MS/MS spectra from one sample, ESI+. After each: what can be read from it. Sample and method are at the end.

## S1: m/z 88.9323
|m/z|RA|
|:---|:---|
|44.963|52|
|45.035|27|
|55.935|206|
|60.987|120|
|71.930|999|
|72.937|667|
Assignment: Likely inorganic or metal-containing ion.

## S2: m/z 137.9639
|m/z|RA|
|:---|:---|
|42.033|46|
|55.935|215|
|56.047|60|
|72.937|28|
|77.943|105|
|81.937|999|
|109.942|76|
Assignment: Likely inorganic or metal-containing ion.

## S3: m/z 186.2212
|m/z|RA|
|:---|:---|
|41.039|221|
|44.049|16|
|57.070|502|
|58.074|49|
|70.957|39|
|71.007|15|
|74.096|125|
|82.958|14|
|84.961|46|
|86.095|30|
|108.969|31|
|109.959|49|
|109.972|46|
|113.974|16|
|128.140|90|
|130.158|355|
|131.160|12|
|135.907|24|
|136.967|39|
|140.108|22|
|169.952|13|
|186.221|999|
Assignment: Tentative composition C12H28N+. This spectrum alone may not be enough to confirm it.
Fragment ions: m/z 41.039 C3H5+; m/z 57.070 C4H9+; m/z 74.096 C4H12N+; m/z 130.158 C8H20N+; m/z 186.221 precursor

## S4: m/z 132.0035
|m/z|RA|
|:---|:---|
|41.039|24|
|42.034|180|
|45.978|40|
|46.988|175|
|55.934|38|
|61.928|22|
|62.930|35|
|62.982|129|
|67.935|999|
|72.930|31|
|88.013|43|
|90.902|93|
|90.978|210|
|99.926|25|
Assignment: Likely inorganic or metal-containing ion.

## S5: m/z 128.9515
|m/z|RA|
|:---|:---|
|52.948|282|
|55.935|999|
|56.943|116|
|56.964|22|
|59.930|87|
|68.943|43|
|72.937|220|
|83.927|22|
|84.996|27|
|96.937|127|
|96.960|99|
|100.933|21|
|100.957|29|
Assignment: Likely inorganic or metal-containing ion.

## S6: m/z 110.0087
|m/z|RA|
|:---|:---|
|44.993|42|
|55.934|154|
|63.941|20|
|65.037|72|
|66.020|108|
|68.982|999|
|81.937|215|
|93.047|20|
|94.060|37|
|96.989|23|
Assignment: Likely inorganic or metal-containing ion.

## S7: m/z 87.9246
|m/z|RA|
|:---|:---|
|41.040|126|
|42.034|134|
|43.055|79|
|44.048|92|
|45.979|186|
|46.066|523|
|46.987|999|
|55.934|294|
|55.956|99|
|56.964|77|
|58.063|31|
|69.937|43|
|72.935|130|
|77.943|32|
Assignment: Formula: undetermined. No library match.

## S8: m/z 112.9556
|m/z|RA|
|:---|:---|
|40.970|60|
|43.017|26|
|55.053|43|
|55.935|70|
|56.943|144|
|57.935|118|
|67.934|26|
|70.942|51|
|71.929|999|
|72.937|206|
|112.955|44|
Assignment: Likely inorganic or metal-containing ion.

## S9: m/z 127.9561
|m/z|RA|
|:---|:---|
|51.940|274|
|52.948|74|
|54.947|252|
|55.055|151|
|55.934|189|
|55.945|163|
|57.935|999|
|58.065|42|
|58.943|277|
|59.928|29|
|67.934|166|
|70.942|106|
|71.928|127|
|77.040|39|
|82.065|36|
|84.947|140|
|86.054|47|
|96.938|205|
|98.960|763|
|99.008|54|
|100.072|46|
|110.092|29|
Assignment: Likely inorganic or metal-containing ion.

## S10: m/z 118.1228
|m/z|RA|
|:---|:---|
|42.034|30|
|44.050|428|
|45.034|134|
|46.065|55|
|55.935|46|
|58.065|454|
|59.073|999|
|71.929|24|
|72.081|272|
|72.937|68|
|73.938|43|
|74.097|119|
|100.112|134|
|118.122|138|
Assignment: [M+H]+ of C6H15NO, probably N,N-Diethylethanolamine, CCN(CC)CCO.
Fragment ions: m/z 44.050 C2H6N+; m/z 45.034 C2H5O+; m/z 46.065 C2H8N+; m/z 58.065 C3H8N+; m/z 72.081 C4H10N+; m/z 74.097 C4H12N+; m/z 100.112 C6H14N+; m/z 118.122 precursor
Structure candidates for C6H15NO [M+H]+, most likely first: 0.80 N,N-Diethylethanolamine, CCN(CC)CCO; 0.20 none of these

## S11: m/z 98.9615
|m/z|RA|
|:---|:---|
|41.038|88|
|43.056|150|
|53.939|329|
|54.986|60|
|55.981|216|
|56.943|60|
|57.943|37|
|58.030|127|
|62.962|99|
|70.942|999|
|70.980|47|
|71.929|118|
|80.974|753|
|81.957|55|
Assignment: Likely inorganic or metal-containing ion.

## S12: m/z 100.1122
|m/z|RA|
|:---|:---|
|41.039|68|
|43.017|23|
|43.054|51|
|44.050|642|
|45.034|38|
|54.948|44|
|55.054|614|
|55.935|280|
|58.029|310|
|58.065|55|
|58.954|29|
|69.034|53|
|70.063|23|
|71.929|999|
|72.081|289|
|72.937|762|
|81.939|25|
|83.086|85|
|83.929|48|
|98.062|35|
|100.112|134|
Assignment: Likely formula C6H13N ([M+H]+, ion C6H14N+). Some main peaks are unassigned, so the spectrum may be mixed.

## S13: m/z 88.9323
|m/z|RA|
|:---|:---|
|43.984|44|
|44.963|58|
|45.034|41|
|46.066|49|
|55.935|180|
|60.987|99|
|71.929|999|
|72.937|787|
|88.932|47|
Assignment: Likely inorganic or metal-containing ion.

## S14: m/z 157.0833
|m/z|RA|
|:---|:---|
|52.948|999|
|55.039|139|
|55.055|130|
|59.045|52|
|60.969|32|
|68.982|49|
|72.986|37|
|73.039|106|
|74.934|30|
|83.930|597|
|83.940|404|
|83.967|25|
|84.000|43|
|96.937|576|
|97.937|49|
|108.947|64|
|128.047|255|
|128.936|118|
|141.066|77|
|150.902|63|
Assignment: Formula: undetermined. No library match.

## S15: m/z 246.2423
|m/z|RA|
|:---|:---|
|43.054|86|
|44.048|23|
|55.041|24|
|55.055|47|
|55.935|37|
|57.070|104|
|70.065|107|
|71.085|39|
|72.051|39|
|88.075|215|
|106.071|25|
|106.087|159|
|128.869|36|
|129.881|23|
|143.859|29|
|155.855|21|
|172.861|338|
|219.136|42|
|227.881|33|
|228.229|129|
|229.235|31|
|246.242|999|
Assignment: Composition C14H32NO2+; not identified further.
Fragment ions: m/z 43.054 C3H7+; m/z 44.048 C2H6N+; m/z 55.055 C4H7+; m/z 57.070 C4H9+; m/z 70.065 C4H8N+; m/z 71.085 C5H11+; m/z 88.075 C4H10NO+; m/z 106.087 C4H12NO2+; m/z 246.242 precursor
Structure candidates, most likely first: 0.35 2-[decyl(2-hydroxyethyl)amino]ethanol, CCCCCCCCCCN(CCO)CCO as [M+H]+; 0.10 Myristic acid, CCCCCCCCCCCCCC(=O)O as [M+NH4]+; 0.55 none of these

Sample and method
Sample origin: Homo sapiens
Mass spectrometer: 6545 Q-TOF LC/MS
Study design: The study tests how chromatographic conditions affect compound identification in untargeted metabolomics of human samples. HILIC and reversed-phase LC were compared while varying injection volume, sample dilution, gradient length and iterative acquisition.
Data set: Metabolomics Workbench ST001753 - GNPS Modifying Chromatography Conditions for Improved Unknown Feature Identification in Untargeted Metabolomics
Keywords: GNPS
